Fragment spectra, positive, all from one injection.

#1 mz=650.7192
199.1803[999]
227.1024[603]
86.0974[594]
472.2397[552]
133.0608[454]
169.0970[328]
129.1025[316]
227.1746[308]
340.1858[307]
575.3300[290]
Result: Fragments with one fitting formula: 86.0974 C5H12N+. Retention time: 245 s.

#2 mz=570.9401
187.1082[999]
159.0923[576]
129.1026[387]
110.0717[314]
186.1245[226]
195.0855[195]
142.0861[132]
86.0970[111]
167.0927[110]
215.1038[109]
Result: Fragments with one fitting formula: 159.0923 C10H11N2+, 86.0970 C5H12N+. Retention time: 246 s.

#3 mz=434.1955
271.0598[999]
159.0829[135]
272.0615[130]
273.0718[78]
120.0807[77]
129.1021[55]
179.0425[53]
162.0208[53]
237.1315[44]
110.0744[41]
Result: C18H32N3O7S+; most likely C18H31N3O7S as [M+H]+. No structure assigned. Class: Carboxylic acids and derivatives. This scan alone may not settle the call. Estimated probability 0.83. Retention time: 246 s.
Possible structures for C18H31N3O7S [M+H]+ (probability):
CCCCCC(=O)CCSCC(NC(=O)CCC(N)C(=O)O)C(=O)NCC(=O)O (in silico): 17%
not listed: 83%

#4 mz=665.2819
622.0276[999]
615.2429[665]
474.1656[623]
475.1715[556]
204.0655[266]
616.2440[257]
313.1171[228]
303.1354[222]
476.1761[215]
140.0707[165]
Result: Peaks explained: 475.1715 C23H27N2O9+, 474.1656 C26H24N3O6+. C34H41N4O10+; most likely C34H40N4O10 as [M+H]+. No structure assigned. Class: Tetrapyrroles and derivatives. Estimated probability 0.90. Retention time: 255 s.

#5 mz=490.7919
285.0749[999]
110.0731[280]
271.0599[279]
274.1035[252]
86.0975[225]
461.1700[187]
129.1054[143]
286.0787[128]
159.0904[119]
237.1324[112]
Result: Fragments with one fitting formula: 86.0975 C5H12N+. Retention time: 258 s.

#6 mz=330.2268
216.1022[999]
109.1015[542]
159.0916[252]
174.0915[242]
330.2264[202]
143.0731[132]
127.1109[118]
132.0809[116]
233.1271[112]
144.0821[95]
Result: Tentative composition C17H32NO5+. This scan alone may not settle the call. Retention time: 260 s.

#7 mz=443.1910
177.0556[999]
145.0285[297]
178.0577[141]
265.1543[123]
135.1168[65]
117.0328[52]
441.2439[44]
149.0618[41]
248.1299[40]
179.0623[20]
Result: Fragment formulas: 177.0556 C10H9O3+, 145.0285 C9H5O2+, 135.1168 C10H15+. Tentative composition C21H31O10+. Estimated probability 0.56. Retention time: 267 s.

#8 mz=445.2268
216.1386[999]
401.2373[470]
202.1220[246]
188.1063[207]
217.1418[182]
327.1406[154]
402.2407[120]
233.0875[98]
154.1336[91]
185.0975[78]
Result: Losses from the precursor: CO2 to 401.2373. Fragments with one fitting formula: 154.1336 C8H16N3+. Retention time: 275 s.

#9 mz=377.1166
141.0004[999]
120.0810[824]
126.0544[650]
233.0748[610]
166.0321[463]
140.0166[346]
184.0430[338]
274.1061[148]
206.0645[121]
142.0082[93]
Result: Main product ions: 233.0748 C12H13N2OS+, 166.0321 C8H8NOS+, 141.0004 C6H5O2S+, 140.0166 C6H6NOS+, 126.0544 C6H8NO2+, 120.0810 C8H10N+. C18H21N2O5S+; most likely C18H20N2O5S as [M+H]+. No structure assigned. Estimated probability 0.77. Retention time: 275 s.
Possible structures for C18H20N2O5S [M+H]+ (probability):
CC(NS(=O)(=O)c1ccccc1)C(=O)NC(Cc1ccccc1)C(=O)O (in silico): 13%
not listed: 87%

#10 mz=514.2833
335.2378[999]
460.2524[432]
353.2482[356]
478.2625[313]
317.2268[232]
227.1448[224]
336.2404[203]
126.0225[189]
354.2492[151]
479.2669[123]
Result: Losses from the precursor: 2 H2O to 478.2625, 3 H2O to 460.2524. Fragment formulas: 460.2524 C26H38NO4S+, 335.2378 C24H31O+. Tentatively 7-oxo-taurodeoxycholate, CC(CCC(=O)NCCS(=O)(=O)O)C1CCC2C3C(=O)CC4CC(O)CCC4(C)C3CC(O)C12C (C26H43NO7S, [M+H]+). Class: Steroids and steroid derivatives. Estimated probability 0.70. Retention time: 278 s.
Possible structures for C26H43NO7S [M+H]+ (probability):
7-oxo-taurodeoxycholate, CC(CCC(=O)NCCS(=O)(=O)O)C1CCC2C3C(=O)CC4CC(O)CCC4(C)C3CC(O)C12C: 70%
not listed: 30%

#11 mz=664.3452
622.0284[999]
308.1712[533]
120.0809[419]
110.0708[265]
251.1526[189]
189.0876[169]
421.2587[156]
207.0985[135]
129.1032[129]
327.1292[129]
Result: Fragments with one fitting formula: 129.1032 C6H13N2O+, 120.0809 C8H10N+, 110.0708 C5H8N3+. Retention time: 280 s.

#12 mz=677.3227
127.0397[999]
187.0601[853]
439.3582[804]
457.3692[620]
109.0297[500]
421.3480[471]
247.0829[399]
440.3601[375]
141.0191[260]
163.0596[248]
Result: Fragments with one fitting formula: 141.0191 C6H5O4+, 127.0397 C6H7O3+. Retention time: 287 s.

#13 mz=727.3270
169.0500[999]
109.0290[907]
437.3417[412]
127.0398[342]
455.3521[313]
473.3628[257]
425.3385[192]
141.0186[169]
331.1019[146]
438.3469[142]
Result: Fragments with one fitting formula: 127.0398 C6H7O3+, 109.0290 C6H5O2+. Retention time: 306 s.

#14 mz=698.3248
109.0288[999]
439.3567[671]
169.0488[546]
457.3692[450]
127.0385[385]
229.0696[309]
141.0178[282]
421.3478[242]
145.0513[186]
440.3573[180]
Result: Fragments with one fitting formula: 109.0288 C6H5O2+. Retention time: 308 s.

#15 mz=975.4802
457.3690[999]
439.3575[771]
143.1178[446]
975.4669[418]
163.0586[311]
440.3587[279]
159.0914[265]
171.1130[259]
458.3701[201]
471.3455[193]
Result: Fragments with one fitting formula: 159.0914 C10H11N2+. Retention time: 309 s.

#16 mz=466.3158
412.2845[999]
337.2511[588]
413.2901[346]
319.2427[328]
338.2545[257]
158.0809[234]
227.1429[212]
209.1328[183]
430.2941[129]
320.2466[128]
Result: Losses from the precursor: 2 H2O to 430.2941, 3 H2O to 412.2845. Assigned ions: 430.2941 C26H40NO4+, 412.2845 C26H38NO3+, 319.2427 C24H31+, 227.1429 C16H19O+, 209.1328 C16H17+, 158.0809 C7H12NO3+. Likely glycocholic acid, CC(CCC(=O)NCC(=O)O)C1CCC2C3C(O)CC4CC(O)CCC4(C)C3CC(O)C12C (C26H43NO6, [M+H]+). Class: Steroids and steroid derivatives. Estimated probability 0.87. Retention time: 318 s.
Possible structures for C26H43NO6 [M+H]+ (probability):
glycocholic acid, CC(CCC(=O)NCC(=O)O)C1CCC2C3C(O)CC4CC(O)CCC4(C)C3CC(O)C12C: 87%
not listed: 13%

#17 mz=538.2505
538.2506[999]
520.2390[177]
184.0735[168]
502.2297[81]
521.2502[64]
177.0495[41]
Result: Losses from the precursor: H2O to 520.2390, 2 H2O to 502.2297. Retention time: 322 s.

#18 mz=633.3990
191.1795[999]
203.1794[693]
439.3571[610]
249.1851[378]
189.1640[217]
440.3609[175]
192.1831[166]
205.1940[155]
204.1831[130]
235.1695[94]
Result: Main product ions: 439.3571 C30H47O2+, 203.1794 C15H23+, 191.1795 C14H23+. [M+H]+ of C36H56O9; probably Calenduloside E, CC1(C)CCC2(C(=O)O)CCC3(C)C(=CCC4C5(C)CCC(OC6OC(C(=O)O)C(O)C(O)C6O)C(C)(C)C5CCC43C)C2C1 or a near isomer. Class: Prenol lipids. Estimated probability 0.79. Retention time: 329 s.
Possible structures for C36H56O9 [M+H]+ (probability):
Calenduloside E, CC1(C)CCC2(C(=O)O)CCC3(C)C(=CCC4C5(C)CCC(OC6OC(C(=O)O)C(O)C(O)C6O)C(C)(C)C5CCC43C)C2C1: 79%
CC1CCC2(C(=O)O)CCC3(C)C(=CCC4C5(C)CCC(OC(=O)C(O)C(O)C(O)C(O)C=O)C(C)(C)C5CCC43C)C2C1C: 4%
not listed: 17%

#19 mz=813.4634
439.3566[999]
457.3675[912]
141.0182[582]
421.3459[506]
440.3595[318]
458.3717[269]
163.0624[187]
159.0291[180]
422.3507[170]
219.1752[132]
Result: Assigned ions: 457.3675 C30H49O3+, 439.3566 C30H47O2+, 421.3459 C30H45O+, 219.1752 C15H23O+, 159.0291 C6H7O5+, 141.0182 C6H5O4+. [M+H]+ of C42H68O15; a weak lead is Kudzusaponin SA1, CC1(C)CC2C3=CCC4C5(C)CCC(OC6OC(C(=O)O)C(O)C(O)C6OC6OC(CO)C(O)C(O)C6O)C(C)(CO)C5CCC4(C)C3(C)CCC2(C)C(O)C1O or something close to it. Estimated probability 0.52. Retention time: 334 s.
Possible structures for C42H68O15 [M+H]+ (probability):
Kudzusaponin SA1, CC1(C)CC2C3=CCC4C5(C)CCC(OC6OC(C(=O)O)C(O)C(O)C6OC6OC(CO)C(O)C(O)C6O)C(C)(CO)C5CCC4(C)C3(C)CCC2(C)C(O)C1O: 35%
CC1(CO)CCC2(CO)C(O)CC3(C)C(=CCC4C5(C)CCC(OC6OC(C(=O)O)C(O)C(OC7OC(CO)C(O)C(O)C7O)C6O)C(C)(C)C5CCC43C)C2C1: 4%
CC1(CO)CC(O)C2(C)CCC3(C)C(=CCC4C5(C)CCC(OC6OC(C(=O)O)C(O)C(O)C6OC6OC(CO)C(O)C(O)C6O)C(C)(CO)C5CCC43C)C2C1: 4%
not listed: 57%

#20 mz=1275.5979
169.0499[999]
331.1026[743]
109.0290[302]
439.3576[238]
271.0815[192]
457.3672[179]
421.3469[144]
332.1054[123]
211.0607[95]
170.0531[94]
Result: Main product ions: 457.3672 C30H49O3+, 439.3576 C30H47O2+, 331.1026 C14H19O9+, 271.0815 C12H15O7+, 169.0499 C8H9O4+, 109.0290 C6H5O2+. [M+H]+ of C61H94O28; probably Soyasaponin Af, CC(=O)OCC1OC(OC2C(O)COC(OC3C(O)C(C)(C)CC4C5=CCC6C7(C)CCC(OC8OC(C(=O)O)C(O)C(O)C8OC8OC(CO)C(O)C(O)C8O)C(C)(CO)C7CCC6(C)C5(C)CCC43C)C2O)C(OC(C)=O)C(OC(C)=O)C1OC(C)=O or a near isomer. Class: Organooxygen compounds. Estimated probability 0.78. Retention time: 335 s.
Possible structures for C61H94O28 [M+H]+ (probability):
Soyasaponin Af, CC(=O)OCC1OC(OC2C(O)COC(OC3C(O)C(C)(C)CC4C5=CCC6C7(C)CCC(OC8OC(C(=O)O)C(O)C(O)C8OC8OC(CO)C(O)C(O)C8O)C(C)(CO)C7CCC6(C)C5(C)CCC43C)C2O)C(OC(C)=O)C(OC(C)=O)C1OC(C)=O: 78%
not listed: 22%

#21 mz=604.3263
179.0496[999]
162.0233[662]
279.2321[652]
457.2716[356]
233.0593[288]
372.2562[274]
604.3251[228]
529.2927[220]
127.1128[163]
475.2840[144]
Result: Losses from the precursor: C2H5NO2 to 529.2927, C5H7NO3 to 475.2840. Main product ions: 279.2321 C18H31O2+, 162.0233 C5H8NO3S+. C28H50N3O9S+; most likely C28H49N3O9S as [M+H]+. No structure assigned. Class: Carboxylic acids and derivatives. Estimated probability 0.83. Retention time: 336 s.
Possible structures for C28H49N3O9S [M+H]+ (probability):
CCCCCCCC(=O)CC(CCCCCCCC(=O)O)SCC(NC(=O)CCC(N)C(=O)O)C(=O)NCC(=O)O (in silico): 7%
CCCCCCCC(CC(=O)CCCCCCCC(=O)O)SCC(NC(=O)CCC(N)C(=O)O)C(=O)NCC(=O)O (in silico): 4%
not listed: 89%

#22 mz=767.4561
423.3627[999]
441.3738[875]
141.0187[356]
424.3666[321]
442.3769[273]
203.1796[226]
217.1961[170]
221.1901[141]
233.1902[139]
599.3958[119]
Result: Assigned ions: 441.3738 C30H49O2+, 423.3627 C30H47O+. [M+H]+ of C41H66O13; probably Soyasaponin IV, CC1(C)CC(O)C2(C)CCC3(C)C(=CCC4C5(C)CCC(OC6OC(C(=O)O)C(O)C(O)C6OC6OCC(O)C(O)C6O)C(C)(CO)C5CCC43C)C2C1 or a near isomer. Estimated probability 0.85. Retention time: 357 s.
Possible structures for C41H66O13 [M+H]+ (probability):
Soyasaponin IV, CC1(C)CC(O)C2(C)CCC3(C)C(=CCC4C5(C)CCC(OC6OC(C(=O)O)C(O)C(O)C6OC6OCC(O)C(O)C6O)C(C)(CO)C5CCC43C)C2C1: 31%
CC1(C)CC(O)C2(C)CCC3(C)C(=CCC4C5(C)CCC(OC6OC(C(=O)O)C(O)C(O)C6OC6OC(CO)C(O)C6O)C(C)(CO)C5CCC43C)C2C1: 5%
not listed: 64%

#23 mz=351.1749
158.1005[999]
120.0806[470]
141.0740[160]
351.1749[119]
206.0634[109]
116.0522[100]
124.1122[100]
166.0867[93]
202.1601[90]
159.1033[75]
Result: Fragments with one fitting formula: 124.1122 C8H14N+, 120.0806 C8H10N+. Formula candidates: C18H27N2O3S+ 0.12. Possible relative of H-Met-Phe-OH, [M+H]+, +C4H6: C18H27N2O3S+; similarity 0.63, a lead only. Retention time: 363 s.

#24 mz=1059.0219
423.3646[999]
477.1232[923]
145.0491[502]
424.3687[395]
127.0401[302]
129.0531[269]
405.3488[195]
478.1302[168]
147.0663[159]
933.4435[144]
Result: Fragments with one fitting formula: 127.0401 C6H7O3+. Retention time: 372 s.

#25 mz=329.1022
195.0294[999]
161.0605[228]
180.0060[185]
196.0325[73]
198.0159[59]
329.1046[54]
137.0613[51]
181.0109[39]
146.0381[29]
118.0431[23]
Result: Main product ions: 195.0294 C9H7O5+, 161.0605 C10H9O2+. Likely Betagarin, COc1ccccc1C1CC(=O)c2c(cc3c(c2OC)OCO3)O1 (C18H16O6, [M+H]+). Class: Flavonoids. Estimated probability 0.73. Retention time: 373 s.
Possible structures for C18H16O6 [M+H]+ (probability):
Betagarin, COc1ccccc1C1CC(=O)c2c(cc3c(c2OC)OCO3)O1: 73%
not listed: 27%

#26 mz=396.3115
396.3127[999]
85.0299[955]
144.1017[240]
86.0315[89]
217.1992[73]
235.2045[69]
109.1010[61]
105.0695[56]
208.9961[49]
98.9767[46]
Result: Composition C23H42NO4+; not identified further. This scan alone may not settle the call. Retention time: 398 s.

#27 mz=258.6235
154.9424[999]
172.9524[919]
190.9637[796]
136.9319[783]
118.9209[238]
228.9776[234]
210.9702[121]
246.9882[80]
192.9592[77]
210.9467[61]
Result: Reads as inorganic or metal-containing ion. Estimated probability 0.80. Retention time: 402 s.

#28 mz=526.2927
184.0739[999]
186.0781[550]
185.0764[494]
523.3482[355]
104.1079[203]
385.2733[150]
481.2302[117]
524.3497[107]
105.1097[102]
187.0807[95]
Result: Losses from the precursor: C2H8NO4P to 385.2733. Fragments: 184.0739 C5H15NO4P+, 104.1079 C5H14NO+. Tentative composition C27H45NO7P+. Some main peaks are unassigned, so the spectrum may be mixed. Retention time: 409 s.

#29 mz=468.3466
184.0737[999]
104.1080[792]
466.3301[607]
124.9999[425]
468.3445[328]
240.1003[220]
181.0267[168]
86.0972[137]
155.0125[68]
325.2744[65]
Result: Peaks explained: 240.1003 C8H19NO5P+, 184.0737 C5H15NO4P+, 124.9999 C2H6O4P+, 104.1080 C5H14NO+. A weak lead: LPC O-15:0, C23H50NO6P, [M+H]+. Estimated probability 0.61. Retention time: 413 s.

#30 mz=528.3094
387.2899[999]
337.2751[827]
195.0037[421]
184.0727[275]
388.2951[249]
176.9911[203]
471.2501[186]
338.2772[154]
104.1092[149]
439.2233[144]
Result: Losses from the precursor: C2H8NO4P to 387.2899. Fragments: 387.2899 C25H39O3+, 337.2751 C21H37O3+. Tentative composition C27H47NO7P+. Class: Glycerophospholipids. Estimated probability 0.82. Retention time: 415 s.

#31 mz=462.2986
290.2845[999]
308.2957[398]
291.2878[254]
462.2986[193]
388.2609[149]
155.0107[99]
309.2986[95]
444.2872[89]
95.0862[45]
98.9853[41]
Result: Assigned ions: 308.2957 C20H38NO+, 290.2845 C20H36N+. Likely the lipid LPE O-18:3 (C23H44NO6P, [M+H]+). Estimated probability 0.85. Retention time: 417 s.

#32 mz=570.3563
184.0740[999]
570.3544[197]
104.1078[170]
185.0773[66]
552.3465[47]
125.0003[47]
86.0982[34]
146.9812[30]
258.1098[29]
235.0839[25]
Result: Peaks explained: 184.0740 C5H15NO4P+, 104.1078 C5H14NO+. Likely the lipid LPC 22:5 (C30H52NO7P, [M+H]+). Estimated probability 0.89. Retention time: 421 s.

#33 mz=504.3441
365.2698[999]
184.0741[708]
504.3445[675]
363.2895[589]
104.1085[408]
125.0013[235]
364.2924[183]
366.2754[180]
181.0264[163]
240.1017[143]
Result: Tentative composition C24H52NNaO6P+. This scan alone may not settle the call. Retention time: 421 s.

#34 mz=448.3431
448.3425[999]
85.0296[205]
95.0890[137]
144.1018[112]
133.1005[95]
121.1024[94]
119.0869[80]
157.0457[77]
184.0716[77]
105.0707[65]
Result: Fragments with one fitting formula: 121.1024 C9H13+, 105.0707 C8H9+, 85.0296 C4H5O2+. Retention time: 431 s.

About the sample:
Source given for the study: food metagenome
Acquired on: maXis
Material: food
Extract: ethanol-water
Method: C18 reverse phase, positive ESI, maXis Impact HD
Data set: GFOP - Food - Plate1-26;28
Tags: Food, Global FoodOmics, GFOP, Beverage
